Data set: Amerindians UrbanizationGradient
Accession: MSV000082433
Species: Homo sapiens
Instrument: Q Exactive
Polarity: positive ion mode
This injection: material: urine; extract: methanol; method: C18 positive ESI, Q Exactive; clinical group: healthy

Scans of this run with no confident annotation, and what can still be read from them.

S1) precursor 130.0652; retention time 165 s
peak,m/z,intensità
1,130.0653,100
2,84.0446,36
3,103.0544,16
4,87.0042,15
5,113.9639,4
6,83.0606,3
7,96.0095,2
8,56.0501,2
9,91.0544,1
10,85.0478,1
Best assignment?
Ion formula C9H8N+; adduct and structure open. This scan alone may not settle the call.

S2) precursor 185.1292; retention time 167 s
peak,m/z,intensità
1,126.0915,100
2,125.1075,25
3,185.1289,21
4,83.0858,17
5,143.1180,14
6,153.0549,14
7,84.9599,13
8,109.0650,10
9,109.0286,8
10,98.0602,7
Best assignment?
C9H17N2O2+; most likely C9H16N2O2 as [M+H]+. No structure assigned.
Candidates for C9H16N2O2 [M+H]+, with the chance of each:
- 0.35 N-[3-(2-oxopyrrolidin-1-yl)propyl]acetamide, CC(=O)NCCCN1CCCC1=O
- 0.65 something else
Annotated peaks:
- 185.1289 C9H17N2O2+ (precursor)
- 143.1180 C7H15N2O+
- 126.0915 C7H12NO+
- 125.1075 C7H13N2+
- 109.0650 C7H9O+
- 98.0602 C5H8NO+
- 83.0858 C6H11+

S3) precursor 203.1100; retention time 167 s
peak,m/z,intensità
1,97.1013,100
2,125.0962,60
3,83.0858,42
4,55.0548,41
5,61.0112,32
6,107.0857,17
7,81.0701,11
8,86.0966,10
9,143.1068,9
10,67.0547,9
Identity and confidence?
Fragments with one fitting formula: 97.1013 C7H13+, 83.0858 C6H11+, 81.0701 C6H9+, 67.0547 C5H7+, 55.0548 C4H7+.

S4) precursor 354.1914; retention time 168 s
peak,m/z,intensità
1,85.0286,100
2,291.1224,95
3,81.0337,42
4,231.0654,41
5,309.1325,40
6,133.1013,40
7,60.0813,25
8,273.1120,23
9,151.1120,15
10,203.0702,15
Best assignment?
Best ion formula, uncertain: C18H28NO6+.
Annotated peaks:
- 309.1325 C16H21O6+
- 291.1224 C16H19O5+
- 273.1120 C16H17O4+
- 151.1120 C10H15O+
- 133.1013 C10H13+
- 85.0286 C4H5O2+
- 81.0337 C5H5O+
- 60.0813 C3H10N+

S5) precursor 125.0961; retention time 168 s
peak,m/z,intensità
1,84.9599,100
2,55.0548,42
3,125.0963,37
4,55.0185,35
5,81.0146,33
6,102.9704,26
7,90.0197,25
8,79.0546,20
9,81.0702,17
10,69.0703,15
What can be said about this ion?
Ion formula C8H13O+; adduct and structure open. Some main peaks are unassigned, so the spectrum may be mixed.

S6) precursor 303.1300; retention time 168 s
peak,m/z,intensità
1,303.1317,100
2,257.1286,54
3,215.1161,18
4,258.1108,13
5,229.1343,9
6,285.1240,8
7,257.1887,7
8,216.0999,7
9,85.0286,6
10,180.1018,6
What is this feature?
Best ion formula, uncertain: C14H20N2NaO4+. Another ion of the same compound would help confirm this.

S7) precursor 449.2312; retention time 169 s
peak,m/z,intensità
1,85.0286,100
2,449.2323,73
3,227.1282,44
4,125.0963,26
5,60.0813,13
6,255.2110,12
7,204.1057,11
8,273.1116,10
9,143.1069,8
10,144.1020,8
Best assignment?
C20H37N2O7S+; most likely C20H36N2O7S as [M+H]+. No structure assigned.
Candidates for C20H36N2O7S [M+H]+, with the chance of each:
- 0.11 CCCCCC(CC(=O)OC(CC(=O)[O-])C[N+](C)(C)C)SCC(NC(C)=O)C(=O)O (in silico)
- 0.89 something else
Annotated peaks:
- 449.2323 C20H37N2O7S+ (precursor)
- 273.1116 C8H21N2O6S+
- 255.2110 C19H27+
- 227.1282 C12H19O4+
- 204.1057 C9H18NO2S+
- 144.1020 C7H14NO2+
- 143.1069 C8H15O2+
- 125.0963 C8H13O+
- 85.0286 C4H5O2+
- 60.0813 C3H10N+

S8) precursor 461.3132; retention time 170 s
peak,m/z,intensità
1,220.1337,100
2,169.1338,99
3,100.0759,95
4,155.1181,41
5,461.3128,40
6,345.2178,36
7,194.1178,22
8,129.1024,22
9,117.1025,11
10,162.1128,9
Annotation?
Fragments with one fitting formula: 162.1128 C7H16NO3+, 117.1025 C5H13N2O+. Formula candidates: C25H41N4O4+, score 0.10.

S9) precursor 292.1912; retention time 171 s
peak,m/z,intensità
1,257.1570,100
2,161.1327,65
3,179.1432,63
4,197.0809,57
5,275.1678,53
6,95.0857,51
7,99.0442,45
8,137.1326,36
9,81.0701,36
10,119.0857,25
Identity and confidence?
Best ion formula, uncertain: C17H26NO3+. Another ion of the same compound would help confirm this.
Annotated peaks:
- 179.1432 C12H19O+
- 161.1327 C12H17+
- 137.1326 C10H17+
- 119.0857 C9H11+
- 99.0442 C5H7O2+
- 95.0857 C7H11+
- 81.0701 C6H9+

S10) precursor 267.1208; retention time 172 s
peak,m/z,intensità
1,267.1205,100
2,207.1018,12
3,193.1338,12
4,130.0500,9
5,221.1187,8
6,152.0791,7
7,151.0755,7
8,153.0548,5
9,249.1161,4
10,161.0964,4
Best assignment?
Fragments with one fitting formula: 130.0500 C5H8NO3+.

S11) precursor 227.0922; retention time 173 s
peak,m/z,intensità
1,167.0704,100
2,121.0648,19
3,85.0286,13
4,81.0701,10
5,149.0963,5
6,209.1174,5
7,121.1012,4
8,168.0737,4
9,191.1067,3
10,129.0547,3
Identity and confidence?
C11H15O5+; most likely C11H14O5 as [M+H]+. No structure assigned.
Annotated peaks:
- 167.0704 C9H11O3+
- 149.0963 C10H13O+
- 121.1012 C9H13+
- 121.0648 C8H9O+
- 85.0286 C4H5O2+
- 81.0701 C6H9+

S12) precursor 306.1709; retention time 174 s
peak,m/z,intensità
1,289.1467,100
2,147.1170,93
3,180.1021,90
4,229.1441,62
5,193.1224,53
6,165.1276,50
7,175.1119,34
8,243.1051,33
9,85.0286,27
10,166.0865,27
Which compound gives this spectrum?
Best ion formula, uncertain: C17H24NO4+. This scan alone may not settle the call.
Annotated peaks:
- 229.1441 C12H21O4+
- 193.1224 C12H17O2+
- 180.1021 C10H14NO2+
- 175.1119 C12H15O+
- 166.0865 C9H12NO2+
- 165.1276 C11H17O+
- 147.1170 C11H15+
- 85.0286 C4H5O2+

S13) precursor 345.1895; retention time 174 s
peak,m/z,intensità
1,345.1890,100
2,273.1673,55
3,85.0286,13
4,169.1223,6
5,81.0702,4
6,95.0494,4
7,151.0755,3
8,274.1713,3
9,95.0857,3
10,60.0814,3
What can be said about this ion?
Best ion formula, uncertain: C15H30NaO7+. Another ion of the same compound would help confirm this.
Annotated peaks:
- 345.1890 C15H30NaO7+ (precursor)
- 273.1673 C12H26NaO5+
- 169.1223 C10H17O2+
- 151.0755 C9H11O2+
- 95.0857 C7H11+
- 95.0494 C6H7O+
- 85.0286 C4H5O2+
- 81.0702 C6H9+

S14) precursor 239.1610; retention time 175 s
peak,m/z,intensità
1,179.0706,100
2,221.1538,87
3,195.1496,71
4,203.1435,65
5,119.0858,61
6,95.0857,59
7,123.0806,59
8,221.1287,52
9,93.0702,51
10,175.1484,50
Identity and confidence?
Unassigned.

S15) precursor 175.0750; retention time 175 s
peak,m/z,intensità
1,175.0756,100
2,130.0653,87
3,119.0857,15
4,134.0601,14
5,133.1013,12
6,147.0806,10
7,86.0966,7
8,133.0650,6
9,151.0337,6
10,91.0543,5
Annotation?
Best ion formula, uncertain: C11H11O2+.

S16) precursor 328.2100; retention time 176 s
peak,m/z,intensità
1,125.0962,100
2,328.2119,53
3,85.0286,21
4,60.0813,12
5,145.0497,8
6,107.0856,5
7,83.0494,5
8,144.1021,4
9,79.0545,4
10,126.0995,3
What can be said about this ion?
Best ion formula, uncertain: C17H30NO5+.
Annotated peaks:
- 328.2119 C17H30NO5+ (precursor)
- 145.0497 C6H9O4+
- 125.0962 C8H13O+
- 107.0856 C8H11+
- 85.0286 C4H5O2+
- 83.0494 C5H7O+
- 60.0813 C3H10N+

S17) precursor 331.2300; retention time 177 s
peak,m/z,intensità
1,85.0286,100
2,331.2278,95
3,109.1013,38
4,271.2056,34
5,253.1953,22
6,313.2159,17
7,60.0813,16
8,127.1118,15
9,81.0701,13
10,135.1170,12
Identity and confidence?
Fragments with one fitting formula: 109.1013 C8H13+, 85.0286 C4H5O2+, 81.0701 C6H9+, 60.0813 C3H10N+. Often a marker: 85.0286 (the acylcarnitine marker); isomers are possible.

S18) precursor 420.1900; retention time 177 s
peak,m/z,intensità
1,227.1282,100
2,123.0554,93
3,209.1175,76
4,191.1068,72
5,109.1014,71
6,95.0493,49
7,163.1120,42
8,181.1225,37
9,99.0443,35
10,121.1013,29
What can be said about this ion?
Fragments with one fitting formula: 121.1013 C9H13+, 109.1014 C8H13+, 99.0443 C5H7O2+.

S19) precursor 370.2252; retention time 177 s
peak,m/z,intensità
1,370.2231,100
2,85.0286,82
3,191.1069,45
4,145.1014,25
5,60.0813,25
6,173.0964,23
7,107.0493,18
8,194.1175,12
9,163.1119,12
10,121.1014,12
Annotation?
A weak lead: CAR 12:3;O2, C19H31NO6, [M+H]+.
Annotated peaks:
- 370.2231 C19H32NO6+ (precursor)
- 194.1175 C11H16NO2+
- 191.1069 C12H15O2+
- 173.0964 C12H13O+
- 163.1119 C11H15O+
- 145.1014 C11H13+
- 121.1014 C9H13+
- 107.0493 C7H7O+
- 85.0286 C4H5O2+
- 60.0813 C3H10N+

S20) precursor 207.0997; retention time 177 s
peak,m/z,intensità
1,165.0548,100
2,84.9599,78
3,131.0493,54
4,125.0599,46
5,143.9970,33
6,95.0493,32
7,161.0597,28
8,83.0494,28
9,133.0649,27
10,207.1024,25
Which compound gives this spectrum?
Best ion formula, uncertain: C10H16NaO3+. Another ion of the same compound would help confirm this.

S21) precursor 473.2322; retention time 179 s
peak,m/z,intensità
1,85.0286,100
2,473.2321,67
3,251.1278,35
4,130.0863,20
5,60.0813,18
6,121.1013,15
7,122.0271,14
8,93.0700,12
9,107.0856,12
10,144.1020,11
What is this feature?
Best ion formula, uncertain: C22H37N2O7S+.
Candidates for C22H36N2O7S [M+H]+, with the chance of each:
- 0.13 CCC=CCC=CC(CC(=O)OC(CC(=O)[O-])C[N+](C)(C)C)SCC(NC(C)=O)C(=O)O (in silico)
- 0.87 something else
Annotated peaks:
- 473.2321 C22H37N2O7S+ (precursor)
- 251.1278 C14H19O4+
- 144.1020 C7H14NO2+
- 130.0863 C6H12NO2+
- 122.0271 C3H8NO2S+
- 121.1013 C9H13+
- 107.0856 C8H11+
- 93.0700 C7H9+
- 85.0286 C4H5O2+
- 60.0813 C3H10N+

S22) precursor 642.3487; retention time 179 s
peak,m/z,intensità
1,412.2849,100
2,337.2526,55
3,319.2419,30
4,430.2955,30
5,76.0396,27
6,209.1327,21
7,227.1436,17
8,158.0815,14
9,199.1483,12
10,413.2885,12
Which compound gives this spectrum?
Tentatively CC(CCC(=O)NCC(=O)O)C1CCC2C3C(O)CC4CC(OC5OC(C(=O)O)C(O)C(O)C5O)CCC4(C)C3CC(O)C12C or a related isomer (C32H51NO12, [M+H]+). Class: Steroids and steroid derivatives.
Candidates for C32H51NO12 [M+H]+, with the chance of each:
- 0.13 CC(CCC(=O)NCC(=O)O)C1CCC2C3C(O)CC4CC(OC5OC(C(=O)O)C(O)C(O)C5O)CCC4(C)C3CC(O)C12C
- 0.04 CC(CCC(=O)NCC(=O)O)C1CCC2C3CCC4CC(OC5OC(C(=O)O)C(O)C(O)C5O)CC(O)C4(C)C3CC(O)C12C
- 0.03 CC(CCC(=O)NCC(=O)O)C1CCC2C3C(O)CC4CC(O)CCC4(C)C3CC(OC3OC(C(=O)O)C(O)C(O)C3O)C12C (in silico)
- 0.80 something else
Annotated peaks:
- 430.2955 C26H40NO4+
- 412.2849 C26H38NO3+
- 337.2526 C24H33O+
- 319.2419 C24H31+
- 227.1436 C16H19O+
- 209.1327 C16H17+
- 199.1483 C15H19+
- 158.0815 C7H12NO3+
- 76.0396 C2H6NO2+

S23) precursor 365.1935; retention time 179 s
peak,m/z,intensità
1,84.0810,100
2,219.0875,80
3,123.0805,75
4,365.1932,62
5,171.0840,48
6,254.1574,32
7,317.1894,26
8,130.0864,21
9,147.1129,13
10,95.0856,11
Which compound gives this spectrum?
Mass differences fit CH4S to 317.1894. Fragments with one fitting formula: 147.1129 C6H15N2O2+, 95.0856 C7H11+, 84.0810 C5H10N+. Often a marker: 84.0810 (lysine or pipecolate immonium); isomers are possible. Formula candidates: C16H33N2O3S2+, score 0.15.

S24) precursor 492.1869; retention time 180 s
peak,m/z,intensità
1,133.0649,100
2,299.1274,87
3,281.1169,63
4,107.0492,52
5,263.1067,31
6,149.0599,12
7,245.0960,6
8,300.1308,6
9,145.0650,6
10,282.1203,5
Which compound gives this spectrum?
Tentatively Enterolactone 3''-glucuronide, O=C1OCC(Cc2cccc(OC3OC(C(=O)O)C(O)C(O)C3O)c2)C1Cc1cccc(O)c1 or a related isomer (C24H26O10, [M+NH4]+). Class: Lignan glycosides.
Candidates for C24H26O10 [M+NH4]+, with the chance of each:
- 0.26 Enterolactone 3''-glucuronide, O=C1OCC(Cc2cccc(OC3OC(C(=O)O)C(O)C(O)C3O)c2)C1Cc1cccc(O)c1
- 0.24 Enterolactone 3'-glucuronide, O=C1OCC(Cc2cccc(O)c2)C1Cc1cccc(OC2OC(C(=O)O)C(O)C(O)C2O)c1
- 0.50 something else
Annotated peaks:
- 299.1274 C18H19O4+
- 281.1169 C18H17O3+
- 263.1067 C18H15O2+
- 245.0960 C18H13O+
- 149.0599 C9H9O2+
- 145.0650 C10H9O+
- 133.0649 C9H9O+
- 107.0492 C7H7O+

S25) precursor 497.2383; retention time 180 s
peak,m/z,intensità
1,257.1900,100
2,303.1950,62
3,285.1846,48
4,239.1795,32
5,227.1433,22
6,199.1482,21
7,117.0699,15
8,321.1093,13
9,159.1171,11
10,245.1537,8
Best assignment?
C25H37O10+; most likely C25H36O10 as [M+H]+. No structure assigned.
Annotated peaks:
- 303.1950 C19H27O3+
- 285.1846 C19H25O2+
- 257.1900 C18H25O+
- 245.1537 C16H21O2+
- 239.1795 C18H23+
- 227.1433 C16H19O+
- 199.1482 C15H19+
- 159.1171 C12H15+
- 117.0699 C9H9+

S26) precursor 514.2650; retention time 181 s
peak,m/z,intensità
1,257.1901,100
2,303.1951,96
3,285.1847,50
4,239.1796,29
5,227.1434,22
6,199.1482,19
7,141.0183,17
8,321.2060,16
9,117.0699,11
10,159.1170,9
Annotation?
Best ion formula, uncertain: C25H40NO10+. Another ion of the same compound would help confirm this.
Annotated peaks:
- 321.2060 C19H29O4+
- 303.1951 C19H27O3+
- 285.1847 C19H25O2+
- 257.1901 C18H25O+
- 239.1796 C18H23+
- 227.1434 C16H19O+
- 199.1482 C15H19+
- 159.1170 C12H15+
- 141.0183 C6H5O4+
- 117.0699 C9H9+

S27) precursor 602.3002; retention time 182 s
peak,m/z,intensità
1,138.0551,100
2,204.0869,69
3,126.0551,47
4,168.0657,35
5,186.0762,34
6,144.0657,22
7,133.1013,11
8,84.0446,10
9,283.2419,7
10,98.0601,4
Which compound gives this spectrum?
Best ion formula, uncertain: C29H48NO10S+.
Annotated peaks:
- 283.2419 C21H31+
- 204.0869 C8H14NO5+
- 186.0762 C8H12NO4+
- 168.0657 C8H10NO3+
- 144.0657 C6H10NO3+
- 138.0551 C7H8NO2+
- 133.1013 C10H13+
- 126.0551 C6H8NO2+
- 98.0601 C5H8NO+
- 84.0446 C4H6NO+

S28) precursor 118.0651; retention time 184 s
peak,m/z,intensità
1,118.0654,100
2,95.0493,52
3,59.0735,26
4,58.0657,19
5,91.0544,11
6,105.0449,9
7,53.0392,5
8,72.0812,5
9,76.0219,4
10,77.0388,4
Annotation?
Ion formula C8H8N+; adduct and structure open.

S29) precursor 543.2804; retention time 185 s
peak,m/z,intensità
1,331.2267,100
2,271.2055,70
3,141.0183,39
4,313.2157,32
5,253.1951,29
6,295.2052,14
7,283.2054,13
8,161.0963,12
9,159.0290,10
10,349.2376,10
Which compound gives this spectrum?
Tentatively Cortolone-3-glucuronide, CC12CC(OC3OC(C(=O)O)C(O)C(O)C3O)CCC1CCC1C2C(=O)CC2(C)C1CCC2(O)C(O)CO or a related isomer (C27H42O11, [M+H]+). Class: Steroids and steroid derivatives.
Candidates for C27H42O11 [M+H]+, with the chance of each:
- 0.23 CC12CCC(OC3OC(C(=O)O)C(O)C(O)C3O)CC1CCC1C2C(=O)CC2(C)C1CCC2(O)C(O)CO
- 0.13 Cortolone-3-glucuronide, CC12CC(OC3OC(C(=O)O)C(O)C(O)C3O)CCC1CCC1C2C(=O)CC2(C)C1CCC2(O)C(O)CO
- 0.05 CC12CCC(O)CC1CCC1C2C(O)CC2(C)C1CCC2(O)C(=O)COC1OC(C(=O)O)C(O)C(O)C1O
- 0.59 something else
Annotated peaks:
- 349.2376 C21H33O4+
- 331.2267 C21H31O3+
- 313.2157 C21H29O2+
- 295.2052 C21H27O+
- 283.2054 C20H27O+
- 271.2055 C19H27O+
- 253.1951 C19H25+
- 161.0963 C11H13O+
- 159.0290 C6H7O5+
- 141.0183 C6H5O4+

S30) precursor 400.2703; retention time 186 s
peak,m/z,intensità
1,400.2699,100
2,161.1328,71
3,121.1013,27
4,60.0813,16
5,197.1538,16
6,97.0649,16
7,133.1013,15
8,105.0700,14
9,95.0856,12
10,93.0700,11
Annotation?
A weak lead: CAR 14:2;O2, C21H37NO6, [M+H]+.
Annotated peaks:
- 400.2699 C21H38NO6+ (precursor)
- 197.1538 C12H21O2+
- 161.1328 C12H17+
- 133.1013 C10H13+
- 121.1013 C9H13+
- 105.0700 C8H9+
- 97.0649 C6H9O+
- 95.0856 C7H11+
- 93.0700 C7H9+
- 60.0813 C3H10N+

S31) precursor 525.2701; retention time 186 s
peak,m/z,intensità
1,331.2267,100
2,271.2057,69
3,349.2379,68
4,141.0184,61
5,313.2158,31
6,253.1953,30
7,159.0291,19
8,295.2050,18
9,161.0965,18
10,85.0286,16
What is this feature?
Tentatively CC12CC(=O)C3C(CCC4CC(O)CCC43C)C1CCC2C(=O)COC1OC(C(=O)O)C(O)C(O)C1O or a related isomer (C27H40O10, [M+H]+). Class: Steroids and steroid derivatives.
Candidates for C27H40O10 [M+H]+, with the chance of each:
- 0.28 CC12CC(=O)C3C(CCC4CC(O)CCC43C)C1CCC2C(=O)COC1OC(C(=O)O)C(O)C(O)C1O
- 0.72 something else
Annotated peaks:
- 349.2379 C21H33O4+
- 331.2267 C21H31O3+
- 313.2158 C21H29O2+
- 295.2050 C21H27O+
- 271.2057 C19H27O+
- 253.1953 C19H25+
- 161.0965 C11H13O+
- 159.0291 C6H7O5+
- 141.0184 C6H5O4+
- 85.0286 C4H5O2+

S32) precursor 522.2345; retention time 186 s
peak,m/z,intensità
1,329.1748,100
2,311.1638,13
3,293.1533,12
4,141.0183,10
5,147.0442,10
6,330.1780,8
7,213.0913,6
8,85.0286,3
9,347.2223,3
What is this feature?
Best ion formula, uncertain: C26H36NO10+. Another ion of the same compound would help confirm this.
Annotated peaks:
- 329.1748 C20H25O4+
- 311.1638 C20H23O3+
- 293.1533 C20H21O2+
- 213.0913 C14H13O2+
- 147.0442 C9H7O2+
- 141.0183 C6H5O4+

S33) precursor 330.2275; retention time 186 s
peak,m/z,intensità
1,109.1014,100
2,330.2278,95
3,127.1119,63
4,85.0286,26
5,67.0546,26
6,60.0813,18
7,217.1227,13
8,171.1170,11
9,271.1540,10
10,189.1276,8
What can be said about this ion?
C17H32NO5+; most likely C17H31NO5 as [M+H]+. No structure assigned.
Annotated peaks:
- 330.2278 C17H32NO5+ (precursor)
- 271.1540 C14H23O5+
- 217.1227 C14H17O2+
- 171.1170 C13H15+
- 127.1119 C8H15O+
- 109.1014 C8H13+
- 85.0286 C4H5O2+
- 67.0546 C5H7+
- 60.0813 C3H10N+

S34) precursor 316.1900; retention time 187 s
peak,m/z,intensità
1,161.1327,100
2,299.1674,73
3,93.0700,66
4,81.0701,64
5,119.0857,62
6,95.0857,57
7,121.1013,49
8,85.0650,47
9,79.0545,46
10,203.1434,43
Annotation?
Best ion formula, uncertain: C19H26NO3+.
Annotated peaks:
- 203.1434 C14H19O+
- 161.1327 C12H17+
- 121.1013 C9H13+
- 119.0857 C9H11+
- 95.0857 C7H11+
- 93.0700 C7H9+
- 85.0650 C5H9O+
- 81.0701 C6H9+
- 79.0545 C6H7+
